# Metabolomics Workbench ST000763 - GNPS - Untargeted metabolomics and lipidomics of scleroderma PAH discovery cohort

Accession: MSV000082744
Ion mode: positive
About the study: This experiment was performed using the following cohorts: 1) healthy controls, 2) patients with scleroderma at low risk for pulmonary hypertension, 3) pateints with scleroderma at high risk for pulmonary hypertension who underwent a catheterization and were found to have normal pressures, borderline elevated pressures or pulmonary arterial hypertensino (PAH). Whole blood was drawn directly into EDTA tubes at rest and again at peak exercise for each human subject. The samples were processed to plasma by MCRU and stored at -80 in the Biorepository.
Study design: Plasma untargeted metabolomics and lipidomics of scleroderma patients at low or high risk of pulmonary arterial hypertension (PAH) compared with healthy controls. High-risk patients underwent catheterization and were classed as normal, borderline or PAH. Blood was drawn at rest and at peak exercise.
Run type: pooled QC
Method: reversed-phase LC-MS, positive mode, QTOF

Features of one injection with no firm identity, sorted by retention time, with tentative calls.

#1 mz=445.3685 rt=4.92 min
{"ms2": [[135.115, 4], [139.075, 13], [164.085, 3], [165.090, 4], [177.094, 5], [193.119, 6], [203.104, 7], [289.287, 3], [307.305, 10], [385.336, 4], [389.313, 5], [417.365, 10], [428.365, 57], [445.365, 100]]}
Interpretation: Best ion formula, uncertain: C29H49O3+. A better scan would help confirm this. Estimated probability 0.79.
Peak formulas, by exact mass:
428.365: C29H48O2+•
445.365: C29H49O3+ precursor

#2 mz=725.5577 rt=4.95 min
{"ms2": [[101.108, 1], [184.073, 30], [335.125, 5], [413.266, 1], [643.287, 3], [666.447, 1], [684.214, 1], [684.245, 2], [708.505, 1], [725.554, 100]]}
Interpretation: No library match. Tentative formulas, best first: C41H78N2O6P+, score 0.14.

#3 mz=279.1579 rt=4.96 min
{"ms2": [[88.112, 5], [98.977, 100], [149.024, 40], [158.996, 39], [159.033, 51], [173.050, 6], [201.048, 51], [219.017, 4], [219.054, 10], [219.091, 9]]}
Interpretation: Likely calcium adduct ion: CaC10H27N2O4+. Estimated probability 0.73.

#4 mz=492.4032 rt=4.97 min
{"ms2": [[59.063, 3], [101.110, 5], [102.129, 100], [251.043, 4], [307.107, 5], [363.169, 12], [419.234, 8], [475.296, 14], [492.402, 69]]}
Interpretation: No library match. Tentative formulas, best first: C30H54NO4+, score 0.11. Low-mass fragments fit 102.129 C6H16N+.

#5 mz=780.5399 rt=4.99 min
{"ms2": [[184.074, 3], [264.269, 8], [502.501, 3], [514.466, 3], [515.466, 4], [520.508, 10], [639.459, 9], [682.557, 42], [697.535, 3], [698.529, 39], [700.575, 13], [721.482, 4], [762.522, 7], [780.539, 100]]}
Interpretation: Best ion formula, uncertain: C40H79NO11P+.

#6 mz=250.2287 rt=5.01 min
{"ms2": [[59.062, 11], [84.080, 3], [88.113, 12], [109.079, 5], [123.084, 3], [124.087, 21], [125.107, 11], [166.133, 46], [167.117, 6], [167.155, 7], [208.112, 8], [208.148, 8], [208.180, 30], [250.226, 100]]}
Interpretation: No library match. No formula scored well. Low-mass fragments fit 167.155 C10H19N2+, 125.107 C7H13N2+, 124.087 C6H10N3+, 88.113 C5H14N+.

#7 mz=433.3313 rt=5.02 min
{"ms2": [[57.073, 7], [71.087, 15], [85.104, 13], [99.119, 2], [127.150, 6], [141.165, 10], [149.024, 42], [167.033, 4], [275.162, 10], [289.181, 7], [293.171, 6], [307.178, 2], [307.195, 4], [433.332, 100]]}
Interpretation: Likely formula C27H44O4 ([M+H]+, ion C27H45O4+). Class: Benzene and substituted derivatives. A better scan would help confirm this. Estimated probability 0.90.
Peak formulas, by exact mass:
141.165: C10H21+
149.024: C8H5O3+
289.181: C18H25O3+
433.332: C27H45O4+ precursor
Chance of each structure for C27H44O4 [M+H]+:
2-O-decyl 1-O-nonyl benzene-1,2-dicarboxylate, CCCCCCCCCCOC(=O)c1ccccc1C(=O)OCCCCCCCCC: 0.11
none of these: 0.89

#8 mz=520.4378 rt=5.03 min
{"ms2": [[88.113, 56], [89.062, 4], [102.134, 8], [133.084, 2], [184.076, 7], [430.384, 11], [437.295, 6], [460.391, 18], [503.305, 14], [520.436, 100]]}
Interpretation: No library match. Tentative formulas, best first: C32H58NO4+, score 0.24. Low-mass fragments fit 88.113 C5H14N+.

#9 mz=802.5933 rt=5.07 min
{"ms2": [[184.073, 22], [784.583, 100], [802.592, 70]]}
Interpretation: Best ion formula, uncertain: C44H85NO9P+. A better scan would help confirm this. Estimated probability 0.72.
Peak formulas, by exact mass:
184.073: C5H15NO4P+
784.583: C44H83NO8P+ (H2O lost)
802.592: C44H85NO9P+ precursor

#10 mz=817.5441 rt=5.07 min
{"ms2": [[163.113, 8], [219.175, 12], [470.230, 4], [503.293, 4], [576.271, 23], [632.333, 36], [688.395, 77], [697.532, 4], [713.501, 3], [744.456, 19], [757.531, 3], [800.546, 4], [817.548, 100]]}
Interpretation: Best ion formula, uncertain: C48H73N4O7+. A better scan would help confirm this. Estimated probability 0.66.
Peak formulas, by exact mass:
163.113: C11H15O+
219.175: C15H23O+
470.230: C25H32N3O6+
503.293: C31H39N2O4+
576.271: C32H38N3O7+
632.333: C36H46N3O7+
688.395: C40H54N3O7+
744.456: C44H62N3O7+ (C4H11N lost)
817.548: C48H73N4O7+ precursor

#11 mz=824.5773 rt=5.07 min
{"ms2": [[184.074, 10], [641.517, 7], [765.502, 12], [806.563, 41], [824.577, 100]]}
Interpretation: Best ion formula, uncertain: C44H84NNaO9P+. Another ion of the same compound would help confirm this.

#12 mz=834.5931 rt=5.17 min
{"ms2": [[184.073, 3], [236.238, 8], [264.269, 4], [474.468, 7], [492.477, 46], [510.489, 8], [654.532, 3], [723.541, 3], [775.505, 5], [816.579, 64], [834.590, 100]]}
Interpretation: The ion is C44H84NO13+. Class: Sphingolipids. Estimated probability 0.99.
Peak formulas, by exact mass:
236.238: C16H30N+
264.269: C18H34N+
474.468: C32H60NO+
492.477: C32H62NO2+
510.489: C32H64NO3+
723.541: C42H75O9+
834.590: C44H84NO13+ precursor

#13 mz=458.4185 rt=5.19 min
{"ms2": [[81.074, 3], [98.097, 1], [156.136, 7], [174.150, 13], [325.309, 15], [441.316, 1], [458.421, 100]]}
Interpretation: Best ion formula, uncertain: C27H56NO4+. A better scan would help confirm this.

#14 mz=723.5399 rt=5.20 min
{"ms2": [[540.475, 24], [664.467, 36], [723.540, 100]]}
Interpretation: Tentatively the lipid SM 34:2;O2 (C39H77N2O6P, [M+Na]+). Estimated probability 0.55.
Peak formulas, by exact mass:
540.475: C34H63NNaO2+
664.467: C36H68NNaO6P+ (C3H9N lost)
723.540: C39H77N2NaO6P+ precursor

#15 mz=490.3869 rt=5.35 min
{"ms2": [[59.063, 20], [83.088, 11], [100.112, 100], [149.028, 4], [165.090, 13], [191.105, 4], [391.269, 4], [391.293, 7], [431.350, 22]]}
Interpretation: Likely formula C30H51NO4 ([M+H]+, ion C30H52NO4+). A better scan would help confirm this. Estimated probability 0.76.
Peak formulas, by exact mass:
100.112: C6H14N+

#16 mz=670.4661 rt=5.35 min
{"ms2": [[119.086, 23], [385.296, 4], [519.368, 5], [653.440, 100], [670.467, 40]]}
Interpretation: Likely formula C40H60O7 ([M+NH4]+, ion C40H64NO7+). Estimated probability 0.79.
Peak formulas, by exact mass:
119.086: C9H11+
519.368: C31H51O6+
653.440: C40H61O7+ (NH3 lost)
670.467: C40H64NO7+ precursor
Chance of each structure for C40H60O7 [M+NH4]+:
CCCCCCCCCCCCCCCCCC(=O)OCC(O)C1OC(c2ccc(C)cc2)OC2COC(c3ccc(C)cc3)OC21: 0.30
CCCCCCCCCCCCCCCCCC(=O)OCC(O)C1OC(c2ccc(C)c(C)c2)OC2COC(c3ccccc3)OC21 (in silico): 0.03
CCCCCCCCCCCCCCCC(=O)OCC(O)C1OC(c2ccc(CC)cc2)OC2COC(c3ccc(CC)cc3)OC21 (in silico): 0.03
none of these: 0.64

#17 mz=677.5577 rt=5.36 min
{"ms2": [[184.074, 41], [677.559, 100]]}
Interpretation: Likely the lipid SM 32:0;O2 (C37H77N2O6P, [M+H]+). Estimated probability 0.79.
Peak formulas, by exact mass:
184.074: C5H15NO4P+
677.559: C37H78N2O6P+ precursor

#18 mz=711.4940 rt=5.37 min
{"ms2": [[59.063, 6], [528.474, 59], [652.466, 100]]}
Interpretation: Best ion formula, uncertain: C42H67N2O7+. Another ion of the same compound would help confirm this.

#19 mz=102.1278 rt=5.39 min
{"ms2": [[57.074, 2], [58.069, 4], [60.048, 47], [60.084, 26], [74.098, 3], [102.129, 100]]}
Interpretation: Best ion formula, uncertain: C6H16N+.

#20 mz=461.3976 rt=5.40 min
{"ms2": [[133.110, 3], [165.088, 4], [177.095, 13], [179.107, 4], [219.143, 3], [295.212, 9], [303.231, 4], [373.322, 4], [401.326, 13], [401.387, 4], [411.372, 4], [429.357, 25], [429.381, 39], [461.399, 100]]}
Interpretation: Best ion formula, uncertain: C30H53O3+. A better scan would help confirm this.

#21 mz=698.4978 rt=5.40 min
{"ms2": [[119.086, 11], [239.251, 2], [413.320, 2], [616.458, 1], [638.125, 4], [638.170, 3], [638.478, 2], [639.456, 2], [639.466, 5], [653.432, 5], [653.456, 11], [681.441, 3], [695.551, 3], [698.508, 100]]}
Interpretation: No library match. No formula scored well. Losses from the precursor: C2H4O2 to 638.478. Low-mass fragments fit 119.086 C9H11+.

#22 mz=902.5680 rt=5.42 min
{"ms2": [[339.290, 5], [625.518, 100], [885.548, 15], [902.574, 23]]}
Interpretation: Likely formula C47H81O13P ([M+NH4]+, ion C47H85NO13P+). Estimated probability 0.82.
Peak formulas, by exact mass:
339.290: C21H39O3+
885.548: C47H82O13P+ (NH3 lost)
902.574: C47H85NO13P+ precursor

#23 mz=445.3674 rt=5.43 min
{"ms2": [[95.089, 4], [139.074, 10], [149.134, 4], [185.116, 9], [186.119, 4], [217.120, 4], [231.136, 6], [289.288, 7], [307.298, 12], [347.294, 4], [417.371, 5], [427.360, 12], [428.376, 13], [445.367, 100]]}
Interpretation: The ion is C29H49O3+. A better scan would help confirm this.

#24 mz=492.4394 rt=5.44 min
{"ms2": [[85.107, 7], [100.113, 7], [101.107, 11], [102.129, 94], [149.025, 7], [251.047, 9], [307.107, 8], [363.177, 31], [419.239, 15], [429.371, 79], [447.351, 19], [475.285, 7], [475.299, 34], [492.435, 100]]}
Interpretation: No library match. No formula scored well. Low-mass fragments fit 101.107 C5H13N2+, 100.113 C6H14N+.

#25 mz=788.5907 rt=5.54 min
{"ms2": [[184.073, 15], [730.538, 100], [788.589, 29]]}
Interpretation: Best ion formula, uncertain: C42H83N3O8P+. Estimated probability 0.58.
Peak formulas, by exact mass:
730.538: C40H77NO8P+ (C2H6N2 lost)
788.589: C42H83N3O8P+ precursor
Chance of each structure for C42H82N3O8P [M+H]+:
CCCCCCCCCCCCCCCC(=O)OCC(COP(=O)([O-])OCC[N+](C)(C)C)OC(=O)CCCCCCCCCCCCC1(CCCC)N=N1: 0.14
CCCCCCCCCCCCCCCCCC(=O)OCC(COP(=O)([O-])OCC[N+](C)(C)C)OC(=O)CCCCCCCCCCC1(CCCC)N=N1: 0.05
CCCCCCCCCCCCCCCCCC(=O)OCC(COP(=O)([O-])OCC[N+](C)(C)C)OC(=O)CCCCC1(CCCCCCCCCC)N=N1: 0.03
none of these: 0.78

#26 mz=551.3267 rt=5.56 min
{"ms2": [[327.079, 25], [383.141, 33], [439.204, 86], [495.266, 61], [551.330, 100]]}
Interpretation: [M+H]+ of C34H47O4P; best candidate, uncertain: bis(2,4-ditert-butylphenyl) phenyl phosphate, CC(C)(C)c1ccc(OP(=O)(Oc2ccccc2)Oc2ccc(C(C)(C)C)cc2C(C)(C)C)c(C(C)(C)C)c1. Class: Organic phosphoric acids and derivatives. Estimated probability 0.55.
Peak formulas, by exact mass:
327.079: C18H16O4P+
383.141: C22H24O4P+
439.204: C26H32O4P+
495.266: C30H40O4P+ (C4H8 lost)
551.330: C34H48O4P+ precursor
Chance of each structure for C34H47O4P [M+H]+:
bis(2,4-ditert-butylphenyl) phenyl phosphate, CC(C)(C)c1ccc(OP(=O)(Oc2ccccc2)Oc2ccc(C(C)(C)C)cc2C(C)(C)C)c(C(C)(C)C)c1: 0.55
none of these: 0.45

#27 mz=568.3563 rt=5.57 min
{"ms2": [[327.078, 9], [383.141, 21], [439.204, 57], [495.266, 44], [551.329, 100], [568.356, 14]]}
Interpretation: Likely formula C34H47O4P ([M+NH4]+, ion C34H51NO4P+). Estimated probability 0.90.
Peak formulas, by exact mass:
327.078: C18H16O4P+
383.141: C22H24O4P+
439.204: C26H32O4P+
495.266: C30H40O4P+ (C4H11N lost)
551.329: C34H48O4P+ (NH3 lost)
568.356: C34H51NO4P+ precursor
Chance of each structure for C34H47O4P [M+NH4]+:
bis(2,4-ditert-butylphenyl) phenyl phosphate, CC(C)(C)c1ccc(OP(=O)(Oc2ccccc2)Oc2ccc(C(C)(C)C)cc2C(C)(C)C)c(C(C)(C)C)c1: 0.22
CC(C)(C)c1ccc(OP(=O)(Oc2ccc(C(C)(C)C)cc2)Oc2ccc(C(C)(C)C)cc2C(C)(C)C)cc1 (in silico): 0.12
none of these: 0.66

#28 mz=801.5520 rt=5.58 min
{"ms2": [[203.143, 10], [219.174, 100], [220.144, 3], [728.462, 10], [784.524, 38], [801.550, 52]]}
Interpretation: [M+NH4]+ of C48H69N3O6; best candidate, uncertain: Irganox 3114, CC(C)(C)c1cc(Cn2c(=O)n(Cc3cc(C(C)(C)C)c(O)c(C(C)(C)C)c3)c(=O)n(Cc3cc(C(C)(C)C)c(O)c(C(C)(C)C)c3)c2=O)cc(C(C)(C)C)c1O. Class: Benzene and substituted derivatives. Estimated probability 0.66.
Peak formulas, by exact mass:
203.143: C14H19O+
219.174: C15H23O+
728.462: C44H62N3O6+ (C4H11N lost)
784.524: C48H70N3O6+ (NH3 lost)
801.550: C48H73N4O6+ precursor
Chance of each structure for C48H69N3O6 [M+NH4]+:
Irganox 3114, CC(C)(C)c1cc(Cn2c(=O)n(Cc3cc(C(C)(C)C)c(O)c(C(C)(C)C)c3)c(=O)n(Cc3cc(C(C)(C)C)c(O)c(C(C)(C)C)c3)c2=O)cc(C(C)(C)C)c1O: 0.66
none of these: 0.34

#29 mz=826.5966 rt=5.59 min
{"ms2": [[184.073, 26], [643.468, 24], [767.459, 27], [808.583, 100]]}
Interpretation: Best ion formula, uncertain: C47H83N2NaO6P+. The selected precursor is its M+1 isotope peak. Estimated probability 0.52.
